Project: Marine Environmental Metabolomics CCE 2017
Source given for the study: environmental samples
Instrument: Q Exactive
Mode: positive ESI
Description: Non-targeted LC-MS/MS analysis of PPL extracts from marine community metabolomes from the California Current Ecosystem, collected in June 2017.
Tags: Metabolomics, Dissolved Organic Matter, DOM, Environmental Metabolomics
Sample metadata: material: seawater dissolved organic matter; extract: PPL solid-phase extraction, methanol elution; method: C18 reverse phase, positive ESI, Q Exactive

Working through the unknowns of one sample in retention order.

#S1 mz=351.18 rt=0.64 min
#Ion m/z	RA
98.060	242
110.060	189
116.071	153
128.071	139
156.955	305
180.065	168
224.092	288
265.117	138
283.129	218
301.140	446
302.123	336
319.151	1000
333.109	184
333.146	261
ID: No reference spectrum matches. No confident formula. Small ions: 128.071 C6H10NO2+, 116.071 C5H10NO2+, 110.060 C6H8NO+, 98.060 C5H8NO+.

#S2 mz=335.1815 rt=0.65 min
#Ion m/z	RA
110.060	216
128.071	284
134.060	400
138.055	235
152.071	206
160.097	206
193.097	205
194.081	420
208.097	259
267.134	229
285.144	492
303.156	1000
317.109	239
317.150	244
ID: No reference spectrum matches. No confident formula. Small ions: 128.071 C6H10NO2+, 110.060 C6H8NO+.

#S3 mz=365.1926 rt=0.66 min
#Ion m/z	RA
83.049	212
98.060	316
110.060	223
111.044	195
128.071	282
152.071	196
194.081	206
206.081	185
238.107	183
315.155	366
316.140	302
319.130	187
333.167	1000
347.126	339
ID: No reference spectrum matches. No confident formula. Small ions: 152.071 C8H10NO2+, 128.071 C6H10NO2+, 111.044 C6H7O2+, 110.060 C6H8NO+, 98.060 C5H8NO+, 83.049 C5H7O+.

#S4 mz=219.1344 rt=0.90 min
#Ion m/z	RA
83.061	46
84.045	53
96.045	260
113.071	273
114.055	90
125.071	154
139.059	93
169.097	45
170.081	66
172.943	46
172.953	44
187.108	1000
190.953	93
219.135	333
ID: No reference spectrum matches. No confident formula. Small ions: 114.055 C5H8NO2+, 113.071 C5H9N2O+, 84.045 C4H6NO+.

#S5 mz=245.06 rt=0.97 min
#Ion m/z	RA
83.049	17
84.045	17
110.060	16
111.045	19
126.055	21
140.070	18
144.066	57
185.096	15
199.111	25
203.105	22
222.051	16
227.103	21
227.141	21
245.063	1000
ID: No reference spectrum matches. No confident formula. Small ions: 144.066 C6H10NO3+, 126.055 C6H8NO2+, 111.045 C6H7O2+, 110.060 C6H8NO+, 84.045 C4H6NO+, 83.049 C5H7O+.

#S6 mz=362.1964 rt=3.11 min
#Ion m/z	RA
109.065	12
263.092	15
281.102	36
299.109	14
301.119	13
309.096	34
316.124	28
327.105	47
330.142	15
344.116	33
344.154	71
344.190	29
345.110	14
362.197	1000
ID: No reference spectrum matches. No confident formula.

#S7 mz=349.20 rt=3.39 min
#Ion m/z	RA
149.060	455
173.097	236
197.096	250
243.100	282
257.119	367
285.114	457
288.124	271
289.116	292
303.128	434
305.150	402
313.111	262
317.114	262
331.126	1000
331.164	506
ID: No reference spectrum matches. No confident formula.

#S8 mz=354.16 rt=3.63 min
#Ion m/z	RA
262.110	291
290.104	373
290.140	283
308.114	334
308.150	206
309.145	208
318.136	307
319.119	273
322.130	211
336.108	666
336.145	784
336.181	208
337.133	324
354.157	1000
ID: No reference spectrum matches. No confident formula.

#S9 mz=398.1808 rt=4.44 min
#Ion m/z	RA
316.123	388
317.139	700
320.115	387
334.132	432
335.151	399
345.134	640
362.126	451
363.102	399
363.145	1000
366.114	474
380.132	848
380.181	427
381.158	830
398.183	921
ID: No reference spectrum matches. No confident formula.

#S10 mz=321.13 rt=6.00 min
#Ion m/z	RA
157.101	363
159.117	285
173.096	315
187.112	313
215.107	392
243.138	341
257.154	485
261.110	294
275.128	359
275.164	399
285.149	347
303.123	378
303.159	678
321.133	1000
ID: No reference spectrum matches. No confident formula. Small ions: 159.117 C12H15+.

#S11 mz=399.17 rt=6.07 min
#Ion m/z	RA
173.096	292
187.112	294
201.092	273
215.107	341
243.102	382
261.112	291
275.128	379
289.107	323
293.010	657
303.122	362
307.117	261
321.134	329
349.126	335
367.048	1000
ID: Likely calcium adduct ion: CaC15H34NO6Cl+.

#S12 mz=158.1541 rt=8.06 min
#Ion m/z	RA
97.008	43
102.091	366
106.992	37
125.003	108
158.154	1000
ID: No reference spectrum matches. No confident formula. Small ions: 102.091 C5H12NO+.

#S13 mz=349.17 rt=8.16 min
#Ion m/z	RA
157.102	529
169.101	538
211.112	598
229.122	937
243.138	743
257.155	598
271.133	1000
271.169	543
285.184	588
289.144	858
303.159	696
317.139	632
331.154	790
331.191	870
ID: Likely calcium adduct ion: CaC15H32NO3Cl+.

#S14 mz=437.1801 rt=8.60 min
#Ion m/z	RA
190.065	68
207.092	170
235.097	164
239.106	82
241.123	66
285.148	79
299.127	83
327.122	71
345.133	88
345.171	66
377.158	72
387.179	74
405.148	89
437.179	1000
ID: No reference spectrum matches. No confident formula.

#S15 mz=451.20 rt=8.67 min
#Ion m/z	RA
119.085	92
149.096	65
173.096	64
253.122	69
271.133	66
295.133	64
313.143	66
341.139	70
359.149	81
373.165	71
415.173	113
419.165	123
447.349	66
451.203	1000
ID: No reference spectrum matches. No confident formula. Small ions: 149.096 C10H13O+, 119.085 C9H11+.

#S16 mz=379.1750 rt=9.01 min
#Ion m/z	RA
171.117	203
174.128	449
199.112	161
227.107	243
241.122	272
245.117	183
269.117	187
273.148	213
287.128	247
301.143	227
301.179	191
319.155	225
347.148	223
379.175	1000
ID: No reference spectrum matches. No confident formula. Small ions: 174.128 C12H16N+.

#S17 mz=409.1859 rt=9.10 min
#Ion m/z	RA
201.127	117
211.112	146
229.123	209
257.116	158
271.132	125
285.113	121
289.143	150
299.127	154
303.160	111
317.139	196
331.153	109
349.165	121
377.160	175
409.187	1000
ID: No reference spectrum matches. No confident formula.

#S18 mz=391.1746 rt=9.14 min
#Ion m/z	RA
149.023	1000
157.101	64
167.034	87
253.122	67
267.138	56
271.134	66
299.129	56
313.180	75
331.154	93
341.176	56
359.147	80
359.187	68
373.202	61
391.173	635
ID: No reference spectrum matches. No confident formula.

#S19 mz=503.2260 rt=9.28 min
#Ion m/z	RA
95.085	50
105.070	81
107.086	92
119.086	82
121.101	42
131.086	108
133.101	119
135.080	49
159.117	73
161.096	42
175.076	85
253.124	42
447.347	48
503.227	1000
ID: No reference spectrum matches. No confident formula. Small ions: 159.117 C12H15+, 133.101 C10H13+, 131.086 C10H11+, 121.101 C9H13+, 119.086 C9H11+, 107.086 C8H11+, 105.070 C8H9+, 95.085 C7H11+.

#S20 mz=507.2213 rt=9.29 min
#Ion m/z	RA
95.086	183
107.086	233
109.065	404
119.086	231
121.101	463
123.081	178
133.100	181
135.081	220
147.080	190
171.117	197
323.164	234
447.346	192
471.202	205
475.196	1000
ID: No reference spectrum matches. No confident formula. Small ions: 135.081 C9H11O+, 123.081 C8H11O+, 121.101 C9H13+, 119.086 C9H11+, 107.086 C8H11+, 95.086 C7H11+.

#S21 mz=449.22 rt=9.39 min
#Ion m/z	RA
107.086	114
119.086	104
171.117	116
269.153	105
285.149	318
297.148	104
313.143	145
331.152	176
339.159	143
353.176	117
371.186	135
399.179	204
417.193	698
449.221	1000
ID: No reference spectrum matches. No confident formula. Small ions: 119.086 C9H11+, 107.086 C8H11+.

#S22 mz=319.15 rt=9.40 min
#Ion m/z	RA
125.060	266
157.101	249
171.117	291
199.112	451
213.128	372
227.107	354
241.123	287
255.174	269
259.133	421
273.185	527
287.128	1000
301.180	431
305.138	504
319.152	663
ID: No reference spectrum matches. No confident formula. Small ions: 125.060 C7H9O2+.

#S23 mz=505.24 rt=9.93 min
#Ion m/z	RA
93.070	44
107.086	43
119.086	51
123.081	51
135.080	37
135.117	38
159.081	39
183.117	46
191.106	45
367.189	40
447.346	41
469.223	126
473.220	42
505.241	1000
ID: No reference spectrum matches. No confident formula. Small ions: 135.117 C10H15+, 135.080 C9H11O+, 123.081 C8H11O+, 119.086 C9H11+, 107.086 C8H11+, 93.070 C7H9+.

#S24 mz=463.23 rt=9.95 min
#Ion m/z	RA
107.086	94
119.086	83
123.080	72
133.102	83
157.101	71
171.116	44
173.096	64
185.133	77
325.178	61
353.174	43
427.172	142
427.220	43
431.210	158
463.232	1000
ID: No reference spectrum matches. No confident formula. Small ions: 133.102 C10H13+, 123.080 C8H11O+, 119.086 C9H11+, 107.086 C8H11+.

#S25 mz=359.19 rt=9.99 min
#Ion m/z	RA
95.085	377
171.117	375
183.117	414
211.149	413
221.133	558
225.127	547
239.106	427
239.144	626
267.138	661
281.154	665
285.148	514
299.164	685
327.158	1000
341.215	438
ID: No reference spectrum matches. No confident formula. Small ions: 95.085 C7H11+.

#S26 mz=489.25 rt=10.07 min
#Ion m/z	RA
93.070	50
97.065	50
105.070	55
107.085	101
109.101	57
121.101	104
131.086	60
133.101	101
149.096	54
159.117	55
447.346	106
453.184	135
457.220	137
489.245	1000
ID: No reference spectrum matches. No confident formula. Small ions: 159.117 C12H15+, 133.101 C10H13+, 131.086 C10H11+, 121.101 C9H13+, 109.101 C8H13+, 107.085 C8H11+, 105.070 C8H9+, 97.065 C6H9O+, 93.070 C7H9+.

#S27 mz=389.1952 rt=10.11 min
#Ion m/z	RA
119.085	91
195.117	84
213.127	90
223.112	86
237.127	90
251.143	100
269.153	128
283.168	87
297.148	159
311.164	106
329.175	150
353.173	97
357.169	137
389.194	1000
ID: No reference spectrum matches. No confident formula. Small ions: 119.085 C9H11+.

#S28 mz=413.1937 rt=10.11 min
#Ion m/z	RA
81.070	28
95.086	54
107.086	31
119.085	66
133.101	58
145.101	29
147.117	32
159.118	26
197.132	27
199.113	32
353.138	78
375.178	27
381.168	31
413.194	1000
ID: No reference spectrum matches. No confident formula. Small ions: 147.117 C11H15+, 133.101 C10H13+, 119.085 C9H11+, 107.086 C8H11+, 95.086 C7H11+, 81.070 C6H9+.

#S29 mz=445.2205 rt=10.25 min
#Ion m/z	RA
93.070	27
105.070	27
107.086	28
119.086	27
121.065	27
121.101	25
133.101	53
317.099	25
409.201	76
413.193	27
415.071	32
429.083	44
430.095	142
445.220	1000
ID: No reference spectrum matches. No confident formula. Small ions: 133.101 C10H13+, 121.101 C9H13+, 121.065 C8H9O+, 119.086 C9H11+, 107.086 C8H11+, 105.070 C8H9+, 93.070 C7H9+.

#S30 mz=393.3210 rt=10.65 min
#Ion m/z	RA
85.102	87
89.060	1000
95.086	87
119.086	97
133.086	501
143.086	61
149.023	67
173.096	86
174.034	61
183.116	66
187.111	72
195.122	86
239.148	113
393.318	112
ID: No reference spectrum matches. No confident formula. Small ions: 143.086 C11H11+, 133.086 C6H13O3+, 119.086 C9H11+, 95.086 C7H11+, 89.060 C4H9O2+, 85.102 C6H13+.

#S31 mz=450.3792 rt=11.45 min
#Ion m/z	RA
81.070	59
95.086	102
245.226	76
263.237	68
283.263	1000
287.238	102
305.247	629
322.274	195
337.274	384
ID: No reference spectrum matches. No confident formula. Small ions: 95.086 C7H11+, 81.070 C6H9+.
